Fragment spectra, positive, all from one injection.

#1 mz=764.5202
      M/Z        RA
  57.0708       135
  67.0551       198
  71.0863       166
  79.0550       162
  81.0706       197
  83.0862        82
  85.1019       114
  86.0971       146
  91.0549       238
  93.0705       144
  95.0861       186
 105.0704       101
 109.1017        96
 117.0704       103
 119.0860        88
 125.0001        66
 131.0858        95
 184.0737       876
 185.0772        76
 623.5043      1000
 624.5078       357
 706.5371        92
The ion is C43H75NO8P+. tR 735 s.
Assigned peaks: m/z 57.0708 C4H9+; m/z 67.0551 C5H7+; m/z 71.0863 C5H11+; m/z 79.0550 C6H7+; m/z 81.0706 C6H9+; m/z 83.0862 C6H11+; m/z 85.1019 C6H13+; m/z 86.0971 C5H12N+; m/z 91.0549 C7H7+; m/z 93.0705 C7H9+; m/z 95.0861 C7H11+; m/z 105.0704 C8H9+; m/z 109.1017 C8H13+; m/z 117.0704 C9H9+; m/z 119.0860 C9H11+; m/z 125.0001 C2H6O4P+; m/z 131.0858 C10H11+

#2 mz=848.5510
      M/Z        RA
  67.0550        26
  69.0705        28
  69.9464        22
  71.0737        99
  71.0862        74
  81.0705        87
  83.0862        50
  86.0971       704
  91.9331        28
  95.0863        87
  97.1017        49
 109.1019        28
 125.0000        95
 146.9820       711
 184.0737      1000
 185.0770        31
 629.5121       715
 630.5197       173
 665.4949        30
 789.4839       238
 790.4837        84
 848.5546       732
Neutral losses: C3H9N to 789.4839. Low-mass fragments fit 95.0863 C7H11+, 86.0971 C5H12N+, 81.0705 C6H9+, 71.0862 C5H11+. tR 737 s.

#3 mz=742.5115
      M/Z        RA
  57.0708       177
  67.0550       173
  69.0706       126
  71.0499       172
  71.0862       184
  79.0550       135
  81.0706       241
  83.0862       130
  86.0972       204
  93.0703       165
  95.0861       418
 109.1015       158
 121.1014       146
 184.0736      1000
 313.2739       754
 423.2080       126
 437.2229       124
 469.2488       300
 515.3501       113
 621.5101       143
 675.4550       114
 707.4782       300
Neutral losses: H2O + NH3 to 707.4782. Low-mass fragments fit 121.1014 C9H13+, 109.1015 C8H13+, 95.0861 C7H11+, 93.0703 C7H9+, 86.0972 C5H12N+, 83.0862 C6H11+, 81.0706 C6H9+, 79.0550 C6H7+, 71.0862 C5H11+, 71.0499 C4H7O+, 69.0706 C5H9+, 67.0550 C5H7+, 57.0708 C4H9+. tR 745 s.

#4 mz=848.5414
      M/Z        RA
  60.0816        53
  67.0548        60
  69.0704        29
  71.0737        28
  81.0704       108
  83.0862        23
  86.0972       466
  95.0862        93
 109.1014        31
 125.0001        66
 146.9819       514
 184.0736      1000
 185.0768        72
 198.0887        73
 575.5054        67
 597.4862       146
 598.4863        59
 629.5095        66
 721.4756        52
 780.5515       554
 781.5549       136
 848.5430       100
Ion formula probably C45H80NNaO10P+. This ion alone may not settle the call. tR 748 s.
Assigned peaks: m/z 60.0816 C3H10N+; m/z 67.0548 C5H7+; m/z 81.0704 C6H9+; m/z 86.0972 C5H12N+; m/z 95.0862 C7H11+; m/z 146.9819 C2H5NaO4P+; m/z 848.5430 C45H80NNaO10P+ precursor

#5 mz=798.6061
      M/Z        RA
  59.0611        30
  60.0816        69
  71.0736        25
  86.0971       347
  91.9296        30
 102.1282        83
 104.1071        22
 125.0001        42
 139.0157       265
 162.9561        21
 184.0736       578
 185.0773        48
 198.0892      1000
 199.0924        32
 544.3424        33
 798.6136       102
Ion formula probably C45H85NO8P+. tR 750 s.
Assigned peaks: m/z 60.0816 C3H10N+; m/z 86.0971 C5H12N+; m/z 102.1282 C6H16N+; m/z 125.0001 C2H6O4P+; m/z 139.0157 C3H8O4P+; m/z 198.0892 C6H17NO4P+; m/z 798.6136 C45H85NO8P+ precursor

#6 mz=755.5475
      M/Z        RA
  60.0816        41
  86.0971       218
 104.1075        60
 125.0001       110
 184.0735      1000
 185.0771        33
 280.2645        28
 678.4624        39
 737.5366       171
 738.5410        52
Low-mass fragments fit 104.1075 C5H14NO+, 86.0971 C5H12N+. tR 751 s.

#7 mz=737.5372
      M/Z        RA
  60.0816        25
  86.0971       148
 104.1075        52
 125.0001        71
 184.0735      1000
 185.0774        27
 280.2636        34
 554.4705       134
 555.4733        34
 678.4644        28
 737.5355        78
Low-mass fragments fit 104.1075 C5H14NO+, 86.0971 C5H12N+. tR 751 s.

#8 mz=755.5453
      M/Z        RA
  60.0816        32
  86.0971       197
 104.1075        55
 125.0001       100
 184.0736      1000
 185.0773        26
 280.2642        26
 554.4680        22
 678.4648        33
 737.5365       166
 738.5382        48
Ion formula probably C40H81KN2O6P+. This ion alone may not settle the call. tR 761 s.
Assigned peaks: m/z 86.0971 C5H12N+; m/z 104.1075 C5H14NO+; m/z 737.5365 C40H79KN2O5P+ (loss of H2O)

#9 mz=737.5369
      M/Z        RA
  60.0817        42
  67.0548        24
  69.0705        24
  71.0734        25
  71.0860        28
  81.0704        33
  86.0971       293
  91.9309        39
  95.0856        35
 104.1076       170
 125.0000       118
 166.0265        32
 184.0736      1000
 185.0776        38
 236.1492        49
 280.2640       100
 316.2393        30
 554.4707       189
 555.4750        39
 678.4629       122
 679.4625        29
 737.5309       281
Low-mass fragments fit 104.1076 C5H14NO+, 86.0971 C5H12N+. Often a marker: 104.1076 (choline); isomers are possible. tR 761 s.

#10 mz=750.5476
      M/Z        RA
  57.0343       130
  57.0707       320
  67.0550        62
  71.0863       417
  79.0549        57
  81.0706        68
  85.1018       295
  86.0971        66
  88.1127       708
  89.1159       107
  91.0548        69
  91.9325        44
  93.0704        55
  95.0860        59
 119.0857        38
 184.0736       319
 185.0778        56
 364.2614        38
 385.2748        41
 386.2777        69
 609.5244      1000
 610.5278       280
Ion formula probably C43H77NO7P+. A better scan would help confirm this. tR 762 s.
Assigned peaks: m/z 57.0343 C3H5O+; m/z 57.0707 C4H9+; m/z 67.0550 C5H7+; m/z 71.0863 C5H11+; m/z 79.0549 C6H7+; m/z 81.0706 C6H9+; m/z 85.1018 C6H13+; m/z 86.0971 C5H12N+; m/z 88.1127 C5H14N+; m/z 91.0548 C7H7+; m/z 93.0704 C7H9+; m/z 95.0860 C7H11+

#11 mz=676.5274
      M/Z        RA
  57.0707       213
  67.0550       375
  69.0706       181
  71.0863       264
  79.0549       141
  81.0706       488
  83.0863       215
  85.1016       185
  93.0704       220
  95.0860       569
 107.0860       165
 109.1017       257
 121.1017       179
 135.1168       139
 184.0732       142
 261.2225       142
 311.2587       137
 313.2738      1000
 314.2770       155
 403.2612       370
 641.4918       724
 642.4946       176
Ranked ion formulas (unconfirmed): C37H75NO7P+ 0.77. If right, neutral C37H74NO7P, [M+H]+. If C37H75NO7P+: assigned ions: 641.4918 C37H70O6P+, 403.2612 C21H40O5P+, 313.2738 C19H37O3+, 311.2587 C19H35O3+, 261.2225 C18H29O+, 135.1168 C10H15+, 121.1017 C9H13+, 109.1017 C8H13+, 107.0860 C8H11+, 95.0860 C7H11+, 93.0704 C7H9+, 85.1016 C6H13+, 83.0863 C6H11+, 81.0706 C6H9+, 79.0549 C6H7+, 71.0863 C5H11+, 69.0706 C5H9+, 67.0550 C5H7+, 57.0707 C4H9+. Neutral losses: H2O + NH3 to 641.4918. tR 765 s.

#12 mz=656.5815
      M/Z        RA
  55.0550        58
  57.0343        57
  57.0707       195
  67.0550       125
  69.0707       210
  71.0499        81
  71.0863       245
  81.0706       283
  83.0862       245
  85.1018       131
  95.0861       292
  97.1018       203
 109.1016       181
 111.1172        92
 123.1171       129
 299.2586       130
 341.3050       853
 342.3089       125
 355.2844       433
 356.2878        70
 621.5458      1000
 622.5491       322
Ion formula probably C39H78NO6+. tR 768 s.
Assigned peaks: m/z 55.0550 C4H7+; m/z 57.0343 C3H5O+; m/z 57.0707 C4H9+; m/z 67.0550 C5H7+; m/z 69.0707 C5H9+; m/z 71.0499 C4H7O+; m/z 71.0863 C5H11+; m/z 81.0706 C6H9+; m/z 83.0862 C6H11+; m/z 85.1018 C6H13+; m/z 95.0861 C7H11+; m/z 97.1018 C7H13+; m/z 109.1016 C8H13+; m/z 111.1172 C8H15+; m/z 123.1171 C9H15+; m/z 299.2586 C18H35O3+; m/z 341.3050 C21H41O3+; m/z 355.2844 C21H39O4+; m/z 621.5458 C39H73O5+ (loss of H2O + NH3)

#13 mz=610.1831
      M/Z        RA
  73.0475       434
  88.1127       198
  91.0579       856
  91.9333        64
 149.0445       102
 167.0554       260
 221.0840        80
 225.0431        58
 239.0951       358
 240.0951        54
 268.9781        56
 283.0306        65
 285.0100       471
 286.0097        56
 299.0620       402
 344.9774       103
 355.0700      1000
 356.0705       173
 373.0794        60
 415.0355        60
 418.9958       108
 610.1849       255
Reads as siloxane background ion. tR 773 s.

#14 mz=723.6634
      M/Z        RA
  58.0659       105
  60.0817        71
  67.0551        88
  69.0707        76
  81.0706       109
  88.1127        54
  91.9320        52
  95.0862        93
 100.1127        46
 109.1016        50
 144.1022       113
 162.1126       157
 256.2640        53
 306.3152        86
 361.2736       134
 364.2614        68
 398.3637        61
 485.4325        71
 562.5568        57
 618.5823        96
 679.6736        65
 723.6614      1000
Ranked ion formulas (unconfirmed): C44H87N2O5+ 0.12. Neutral losses: CO2 to 679.6736. Low-mass fragments fit 109.1016 C8H13+, 100.1127 C6H14N+, 95.0862 C7H11+, 88.1127 C5H14N+, 81.0706 C6H9+, 69.0707 C5H9+, 67.0551 C5H7+, 60.0817 C3H10N+, 58.0659 C3H8N+. tR 774 s.

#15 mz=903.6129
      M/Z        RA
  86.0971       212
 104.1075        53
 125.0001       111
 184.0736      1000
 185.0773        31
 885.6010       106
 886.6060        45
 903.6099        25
Low-mass fragments fit 104.1075 C5H14NO+, 86.0971 C5H12N+. tR 774 s.

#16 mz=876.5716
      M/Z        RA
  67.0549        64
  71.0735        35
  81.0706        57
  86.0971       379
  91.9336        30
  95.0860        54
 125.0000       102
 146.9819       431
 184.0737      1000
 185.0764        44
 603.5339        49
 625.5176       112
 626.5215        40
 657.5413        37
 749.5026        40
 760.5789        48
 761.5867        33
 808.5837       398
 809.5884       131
Low-mass fragments fit 95.0860 C7H11+, 86.0971 C5H12N+, 81.0706 C6H9+, 67.0549 C5H7+. tR 780 s.

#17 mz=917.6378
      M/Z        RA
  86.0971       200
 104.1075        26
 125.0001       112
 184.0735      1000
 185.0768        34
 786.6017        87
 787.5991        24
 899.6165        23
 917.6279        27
Ion formula probably C50H91N2NaO9P+. This ion alone may not settle the call. tR 780 s.
Assigned peaks: m/z 86.0971 C5H12N+

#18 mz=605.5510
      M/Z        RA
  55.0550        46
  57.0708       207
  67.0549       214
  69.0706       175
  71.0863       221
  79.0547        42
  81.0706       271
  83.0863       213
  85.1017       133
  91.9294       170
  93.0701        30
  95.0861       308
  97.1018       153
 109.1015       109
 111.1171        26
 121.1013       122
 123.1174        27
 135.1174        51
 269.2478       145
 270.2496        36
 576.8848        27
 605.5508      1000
Ion formula probably C39H73O4+. Likely class: Glycerolipids. tR 785 s.
Assigned peaks: m/z 55.0550 C4H7+; m/z 57.0708 C4H9+; m/z 67.0549 C5H7+; m/z 69.0706 C5H9+; m/z 71.0863 C5H11+; m/z 79.0547 C6H7+; m/z 81.0706 C6H9+; m/z 83.0863 C6H11+; m/z 85.1017 C6H13+; m/z 93.0701 C7H9+; m/z 95.0861 C7H11+; m/z 97.1018 C7H13+; m/z 109.1015 C8H13+; m/z 111.1171 C8H15+; m/z 121.1013 C9H13+; m/z 123.1174 C9H15+; m/z 135.1174 C10H15+; m/z 269.2478 C17H33O2+; m/z 605.5508 C39H73O4+ precursor

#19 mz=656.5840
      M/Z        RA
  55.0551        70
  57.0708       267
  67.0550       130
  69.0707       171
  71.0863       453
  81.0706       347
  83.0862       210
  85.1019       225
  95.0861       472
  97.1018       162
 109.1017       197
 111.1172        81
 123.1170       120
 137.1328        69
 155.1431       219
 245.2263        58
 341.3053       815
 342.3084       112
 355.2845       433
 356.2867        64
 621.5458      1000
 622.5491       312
Ion formula probably C39H78NO6+. tR 786 s.
Assigned peaks: m/z 55.0551 C4H7+; m/z 57.0708 C4H9+; m/z 67.0550 C5H7+; m/z 69.0707 C5H9+; m/z 71.0863 C5H11+; m/z 81.0706 C6H9+; m/z 83.0862 C6H11+; m/z 85.1019 C6H13+; m/z 95.0861 C7H11+; m/z 97.1018 C7H13+; m/z 109.1017 C8H13+; m/z 111.1172 C8H15+; m/z 123.1170 C9H15+; m/z 137.1328 C10H17+; m/z 155.1431 C10H19O+; m/z 245.2263 C18H29+; m/z 341.3053 C21H41O3+; m/z 355.2845 C21H39O4+; m/z 621.5458 C39H73O5+ (loss of H2O + NH3)

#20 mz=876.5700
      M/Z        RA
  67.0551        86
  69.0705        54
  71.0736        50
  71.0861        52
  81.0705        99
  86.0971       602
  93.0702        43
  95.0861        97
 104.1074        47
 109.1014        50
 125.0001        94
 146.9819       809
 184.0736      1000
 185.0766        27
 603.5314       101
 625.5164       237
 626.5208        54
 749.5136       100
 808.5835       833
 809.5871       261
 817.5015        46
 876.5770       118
Low-mass fragments fit 109.1014 C8H13+, 95.0861 C7H11+, 86.0971 C5H12N+, 81.0705 C6H9+, 71.0861 C5H11+, 69.0705 C5H9+, 67.0551 C5H7+. tR 798 s.

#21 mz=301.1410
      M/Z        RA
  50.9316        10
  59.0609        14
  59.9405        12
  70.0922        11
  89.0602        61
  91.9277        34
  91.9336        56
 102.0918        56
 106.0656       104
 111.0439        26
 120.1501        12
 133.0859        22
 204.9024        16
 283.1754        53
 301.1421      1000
Low-mass fragments fit 106.0656 C7H8N+, 89.0602 C4H9O2+, 59.0609 C2H7N2+. Often a marker: 89.0602 (polyethylene glycol unit); isomers are possible. tR 798 s.

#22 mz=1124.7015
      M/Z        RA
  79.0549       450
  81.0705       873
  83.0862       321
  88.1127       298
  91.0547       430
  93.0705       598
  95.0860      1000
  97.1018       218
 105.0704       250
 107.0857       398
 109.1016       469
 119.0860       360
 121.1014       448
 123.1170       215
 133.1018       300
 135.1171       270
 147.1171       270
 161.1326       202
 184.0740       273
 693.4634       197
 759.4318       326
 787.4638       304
Low-mass fragments fit 161.1326 C12H17+, 147.1171 C11H15+, 135.1171 C10H15+, 133.1018 C10H13+, 123.1170 C9H15+, 121.1014 C9H13+, 119.0860 C9H11+, 109.1016 C8H13+, 107.0857 C8H11+, 105.0704 C8H9+, 97.1018 C7H13+, 95.0860 C7H11+, 93.0705 C7H9+, 91.0547 C7H7+, 88.1127 C5H14N+, 83.0862 C6H11+, 81.0705 C6H9+, 79.0549 C6H7+. Often a marker: 91.0547 (benzyl or tropylium); isomers are possible. tR 800 s.

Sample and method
Organism: Homo sapiens
Instrument: Q-Exactive
Preparation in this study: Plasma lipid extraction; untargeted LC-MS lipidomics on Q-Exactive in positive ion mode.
Method: positive mode LC-MS, Q-Exactive
Material: plasma
Clinical group: normal control
Project: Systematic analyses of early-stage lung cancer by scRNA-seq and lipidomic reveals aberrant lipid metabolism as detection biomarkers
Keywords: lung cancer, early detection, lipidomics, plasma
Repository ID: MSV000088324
